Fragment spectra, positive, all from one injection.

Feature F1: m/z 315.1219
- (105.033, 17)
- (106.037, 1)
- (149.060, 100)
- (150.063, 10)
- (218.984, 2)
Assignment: [M+H]+ of C18H18O5, probably Diethylene glycol dibenzoate, O=C(OCCOCCOC(=O)c1ccccc1)c1ccccc1. Estimated probability 0.84. Observed at 13 s.
Ranked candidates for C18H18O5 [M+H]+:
Diethylene glycol dibenzoate, O=C(OCCOCCOC(=O)c1ccccc1)c1ccccc1, p=84%
none of these, p=16%
Peak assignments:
149.060 C9H9O2+ (*CCOC(=O)c1ccccc1)
105.033 C7H5O+ benzoyl

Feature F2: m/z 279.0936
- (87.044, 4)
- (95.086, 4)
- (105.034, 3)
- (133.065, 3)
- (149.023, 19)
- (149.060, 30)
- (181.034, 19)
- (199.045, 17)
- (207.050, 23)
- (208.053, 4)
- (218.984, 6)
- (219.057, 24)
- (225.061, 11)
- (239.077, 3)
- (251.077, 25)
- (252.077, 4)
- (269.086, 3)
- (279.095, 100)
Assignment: Likely calcium adduct ion: CaC10H23O4S+. Estimated probability 0.54. Observed at 13 s.

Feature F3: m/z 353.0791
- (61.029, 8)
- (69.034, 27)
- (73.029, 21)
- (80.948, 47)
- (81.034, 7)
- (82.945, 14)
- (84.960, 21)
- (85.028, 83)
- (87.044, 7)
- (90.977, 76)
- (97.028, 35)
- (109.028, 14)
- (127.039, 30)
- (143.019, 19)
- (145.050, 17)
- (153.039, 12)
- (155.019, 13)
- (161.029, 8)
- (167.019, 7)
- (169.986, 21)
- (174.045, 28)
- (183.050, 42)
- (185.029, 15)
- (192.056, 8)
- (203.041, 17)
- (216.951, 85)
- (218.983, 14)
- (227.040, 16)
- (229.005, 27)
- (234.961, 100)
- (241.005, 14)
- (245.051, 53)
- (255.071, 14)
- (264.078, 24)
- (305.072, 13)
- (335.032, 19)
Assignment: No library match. No formula scored well. Low-mass fragments fit 87.044 C4H7O2+, 85.028 C4H5O2+, 73.029 C3H5O2+, 61.029 C2H5O2+. Observed at 13 s.

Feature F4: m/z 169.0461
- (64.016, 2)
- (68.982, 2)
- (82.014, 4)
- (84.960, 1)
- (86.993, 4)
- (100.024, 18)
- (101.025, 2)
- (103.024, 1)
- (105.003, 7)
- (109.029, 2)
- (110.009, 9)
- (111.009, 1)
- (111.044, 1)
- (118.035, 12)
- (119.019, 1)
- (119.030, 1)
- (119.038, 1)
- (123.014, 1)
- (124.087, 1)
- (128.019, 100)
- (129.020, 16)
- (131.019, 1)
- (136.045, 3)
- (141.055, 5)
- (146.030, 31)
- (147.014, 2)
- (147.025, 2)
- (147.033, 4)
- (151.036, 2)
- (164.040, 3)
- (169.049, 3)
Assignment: Likely magnesium adduct ion: MgC5H9N2O3+. This scan alone may not settle the call. Estimated probability 0.91. Observed at 14 s.

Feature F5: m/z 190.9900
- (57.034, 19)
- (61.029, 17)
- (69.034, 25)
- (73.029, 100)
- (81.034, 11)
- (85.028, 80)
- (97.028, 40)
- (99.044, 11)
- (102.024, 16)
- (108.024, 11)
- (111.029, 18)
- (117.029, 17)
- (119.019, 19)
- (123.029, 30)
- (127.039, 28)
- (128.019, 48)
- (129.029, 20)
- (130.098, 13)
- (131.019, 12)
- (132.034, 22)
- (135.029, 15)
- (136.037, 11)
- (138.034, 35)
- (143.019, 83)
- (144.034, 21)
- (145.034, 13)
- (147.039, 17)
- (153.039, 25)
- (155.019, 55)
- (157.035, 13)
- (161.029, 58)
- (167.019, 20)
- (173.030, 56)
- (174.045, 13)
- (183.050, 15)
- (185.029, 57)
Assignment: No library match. No formula scored well. Observed at 14 s.

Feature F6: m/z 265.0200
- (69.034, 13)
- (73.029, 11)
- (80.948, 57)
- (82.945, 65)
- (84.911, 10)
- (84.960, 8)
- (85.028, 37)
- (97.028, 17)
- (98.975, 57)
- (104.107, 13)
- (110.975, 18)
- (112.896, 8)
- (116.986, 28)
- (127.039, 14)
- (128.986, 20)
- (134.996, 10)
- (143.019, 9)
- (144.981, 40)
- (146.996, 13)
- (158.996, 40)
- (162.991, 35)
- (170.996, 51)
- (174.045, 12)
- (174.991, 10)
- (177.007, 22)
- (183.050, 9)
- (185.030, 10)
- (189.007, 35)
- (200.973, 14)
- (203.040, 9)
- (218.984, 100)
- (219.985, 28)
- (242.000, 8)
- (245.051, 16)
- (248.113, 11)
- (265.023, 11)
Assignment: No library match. No formula scored well. Low-mass fragments fit 85.028 C4H5O2+, 73.029 C3H5O2+. Observed at 14 s.

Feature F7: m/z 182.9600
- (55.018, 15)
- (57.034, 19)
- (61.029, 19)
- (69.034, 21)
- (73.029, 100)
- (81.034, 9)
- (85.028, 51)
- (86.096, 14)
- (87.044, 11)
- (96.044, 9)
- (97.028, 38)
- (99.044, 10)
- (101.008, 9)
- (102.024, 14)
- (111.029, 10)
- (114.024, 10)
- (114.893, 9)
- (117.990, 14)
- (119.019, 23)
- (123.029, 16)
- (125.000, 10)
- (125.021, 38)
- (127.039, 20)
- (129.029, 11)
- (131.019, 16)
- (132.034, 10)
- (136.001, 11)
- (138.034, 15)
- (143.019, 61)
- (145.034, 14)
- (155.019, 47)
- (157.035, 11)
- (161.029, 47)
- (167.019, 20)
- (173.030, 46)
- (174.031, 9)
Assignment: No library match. No formula scored well. Observed at 14 s.

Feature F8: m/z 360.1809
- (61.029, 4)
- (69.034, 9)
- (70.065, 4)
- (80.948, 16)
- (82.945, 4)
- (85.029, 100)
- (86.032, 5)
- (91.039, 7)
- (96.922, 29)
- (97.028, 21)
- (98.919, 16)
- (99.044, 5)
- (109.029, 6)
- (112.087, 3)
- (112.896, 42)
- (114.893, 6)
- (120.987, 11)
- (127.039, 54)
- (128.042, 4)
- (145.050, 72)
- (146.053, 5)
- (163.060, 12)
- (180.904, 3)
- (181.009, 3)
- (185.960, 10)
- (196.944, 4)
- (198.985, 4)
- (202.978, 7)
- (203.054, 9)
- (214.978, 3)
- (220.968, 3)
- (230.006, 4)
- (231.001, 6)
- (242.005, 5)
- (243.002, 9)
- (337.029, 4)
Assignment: Tentatively Di(propylene glycol) dibenzoate, CC(COCC(C)OC(=O)c1ccccc1)OC(=O)c1ccccc1 or a related isomer (C20H22O5, [M+NH4]+). Likely class: Benzene and substituted derivatives. This scan alone may not settle the call. Estimated probability 0.61. Observed at 15 s.
Ranked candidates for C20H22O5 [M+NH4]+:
Di(propylene glycol) dibenzoate, CC(COCC(C)OC(=O)c1ccccc1)OC(=O)c1ccccc1, p=29%
2-(2-benzoyloxypropoxy)propyl benzoate, CC(COC(=O)c1ccccc1)OCC(C)OC(=O)c1ccccc1, p=15%
2-(1-benzoyloxypropan-2-yloxy)propyl benzoate, CC(COC(=O)c1ccccc1)OC(C)COC(=O)c1ccccc1, p=8%
3-(3-benzoyloxypropoxy)propyl benzoate, O=C(OCCCOCCCOC(=O)c1ccccc1)c1ccccc1, p=4%
none of these, p=44%
Peak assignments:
163.060 C6H11O5+
145.050 C6H9O4+
127.039 C6H7O3+
109.029 C6H5O2+
99.044 C5H7O2+
97.028 C5H5O2+
91.039 C3H7O3+
85.029 C4H5O2+
69.034 C4H5O+
61.029 C2H5O2+

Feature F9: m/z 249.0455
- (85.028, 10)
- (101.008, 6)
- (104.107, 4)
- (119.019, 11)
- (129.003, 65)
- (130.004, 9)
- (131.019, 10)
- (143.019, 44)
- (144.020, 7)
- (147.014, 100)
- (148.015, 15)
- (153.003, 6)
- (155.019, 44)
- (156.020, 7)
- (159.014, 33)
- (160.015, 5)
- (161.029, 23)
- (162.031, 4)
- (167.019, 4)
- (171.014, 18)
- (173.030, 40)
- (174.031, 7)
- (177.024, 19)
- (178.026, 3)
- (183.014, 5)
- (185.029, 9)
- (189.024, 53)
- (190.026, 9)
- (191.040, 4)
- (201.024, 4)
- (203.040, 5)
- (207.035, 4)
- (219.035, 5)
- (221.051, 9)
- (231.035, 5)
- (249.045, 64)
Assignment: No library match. Formula candidates: C6H9N4O7+ (87% of fragment height). Precursor loses C2H4O2 to 189.024. Observed at 15 s.

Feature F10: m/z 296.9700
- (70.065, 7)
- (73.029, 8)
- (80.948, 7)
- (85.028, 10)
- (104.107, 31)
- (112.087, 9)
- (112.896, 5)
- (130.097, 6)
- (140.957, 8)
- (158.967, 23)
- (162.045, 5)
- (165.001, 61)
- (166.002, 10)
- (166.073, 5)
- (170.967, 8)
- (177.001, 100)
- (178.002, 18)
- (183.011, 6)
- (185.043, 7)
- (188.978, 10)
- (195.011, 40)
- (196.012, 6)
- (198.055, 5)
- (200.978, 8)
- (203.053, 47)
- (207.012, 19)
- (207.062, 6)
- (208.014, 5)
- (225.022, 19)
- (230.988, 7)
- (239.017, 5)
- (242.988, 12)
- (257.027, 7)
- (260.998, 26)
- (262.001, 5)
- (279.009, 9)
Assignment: Likely calcium adduct ion: CaC5H9N2O8S+. Estimated probability 0.51. Observed at 15 s.

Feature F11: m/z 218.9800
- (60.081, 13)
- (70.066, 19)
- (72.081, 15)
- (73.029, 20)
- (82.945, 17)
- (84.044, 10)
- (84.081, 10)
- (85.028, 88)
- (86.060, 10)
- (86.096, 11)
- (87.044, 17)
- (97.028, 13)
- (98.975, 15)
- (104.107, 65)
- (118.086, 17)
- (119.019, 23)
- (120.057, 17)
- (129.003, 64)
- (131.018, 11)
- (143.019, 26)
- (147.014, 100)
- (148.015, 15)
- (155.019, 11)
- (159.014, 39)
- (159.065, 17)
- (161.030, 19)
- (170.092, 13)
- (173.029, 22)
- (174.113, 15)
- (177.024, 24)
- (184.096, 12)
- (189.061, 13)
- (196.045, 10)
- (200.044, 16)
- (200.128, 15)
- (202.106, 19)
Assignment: Likely inorganic or metal-containing ion. This scan alone may not settle the call. Estimated probability 0.77. Observed at 15 s.

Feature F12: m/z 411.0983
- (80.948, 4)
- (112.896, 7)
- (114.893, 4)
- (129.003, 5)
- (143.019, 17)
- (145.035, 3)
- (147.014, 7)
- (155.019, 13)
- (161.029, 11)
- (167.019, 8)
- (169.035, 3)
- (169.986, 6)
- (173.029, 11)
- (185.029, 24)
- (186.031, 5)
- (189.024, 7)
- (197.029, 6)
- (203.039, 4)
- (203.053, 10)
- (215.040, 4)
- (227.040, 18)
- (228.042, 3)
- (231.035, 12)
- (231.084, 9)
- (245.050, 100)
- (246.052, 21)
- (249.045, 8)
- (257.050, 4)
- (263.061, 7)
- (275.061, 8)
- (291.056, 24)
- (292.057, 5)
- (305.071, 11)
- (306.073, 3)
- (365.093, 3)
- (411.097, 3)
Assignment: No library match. Formula candidates: C12H19N4O12+ (97% of fragment height); C19H20N2NaO5S+ (97% of fragment height). Precursor loses C6H12O6 to 231.035. Observed at 15 s.

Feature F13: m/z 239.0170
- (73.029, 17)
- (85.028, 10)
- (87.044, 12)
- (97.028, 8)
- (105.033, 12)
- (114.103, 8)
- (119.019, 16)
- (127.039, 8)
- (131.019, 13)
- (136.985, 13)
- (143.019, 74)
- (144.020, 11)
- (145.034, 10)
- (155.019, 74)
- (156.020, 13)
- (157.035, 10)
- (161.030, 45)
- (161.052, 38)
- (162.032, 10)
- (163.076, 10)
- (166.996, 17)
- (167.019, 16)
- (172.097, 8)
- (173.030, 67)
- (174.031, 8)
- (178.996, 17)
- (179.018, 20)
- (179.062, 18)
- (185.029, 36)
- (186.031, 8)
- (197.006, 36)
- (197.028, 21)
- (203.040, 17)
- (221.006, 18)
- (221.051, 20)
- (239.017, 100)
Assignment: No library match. No formula scored well. Precursor loses H2O to 221.006, HCl to 203.040, C2H2O to 197.006, C2H4O2 to 178.996. Low-mass fragments fit 87.044 C4H7O2+, 85.028 C4H5O2+, 73.029 C3H5O2+. Observed at 16 s.

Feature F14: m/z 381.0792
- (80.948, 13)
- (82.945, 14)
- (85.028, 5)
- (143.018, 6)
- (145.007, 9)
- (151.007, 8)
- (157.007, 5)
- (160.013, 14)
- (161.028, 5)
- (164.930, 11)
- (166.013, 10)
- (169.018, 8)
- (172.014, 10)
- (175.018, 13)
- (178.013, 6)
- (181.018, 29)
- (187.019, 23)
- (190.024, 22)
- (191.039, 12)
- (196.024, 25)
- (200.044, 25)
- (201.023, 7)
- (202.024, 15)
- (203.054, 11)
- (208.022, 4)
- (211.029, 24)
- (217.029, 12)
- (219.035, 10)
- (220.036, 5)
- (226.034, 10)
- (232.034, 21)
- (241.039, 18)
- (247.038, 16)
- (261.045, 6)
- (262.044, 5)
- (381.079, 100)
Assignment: Tentative composition C15H18NaO10+. This scan alone may not settle the call. Observed at 16 s.

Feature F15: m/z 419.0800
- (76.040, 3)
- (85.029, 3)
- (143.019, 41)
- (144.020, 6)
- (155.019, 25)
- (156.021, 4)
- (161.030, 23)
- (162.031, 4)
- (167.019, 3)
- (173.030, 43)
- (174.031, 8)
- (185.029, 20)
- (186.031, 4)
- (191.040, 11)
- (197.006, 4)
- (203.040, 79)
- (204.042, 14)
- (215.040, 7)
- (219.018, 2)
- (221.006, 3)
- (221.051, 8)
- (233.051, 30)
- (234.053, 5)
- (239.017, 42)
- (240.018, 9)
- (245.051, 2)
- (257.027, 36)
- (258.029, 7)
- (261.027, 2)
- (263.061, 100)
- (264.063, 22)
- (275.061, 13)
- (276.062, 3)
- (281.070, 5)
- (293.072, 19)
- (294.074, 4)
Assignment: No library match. No formula scored well. Precursor loses C6H10O5 to 257.027, C6H12O6 to 239.017. Observed at 17 s.

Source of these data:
Source: Homo sapiens
Acquired on: Q Exactive
Material: oral cavity swab
Method: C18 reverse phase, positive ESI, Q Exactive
Time: day 4
Extract: ethanol-water (9:1)
Accession: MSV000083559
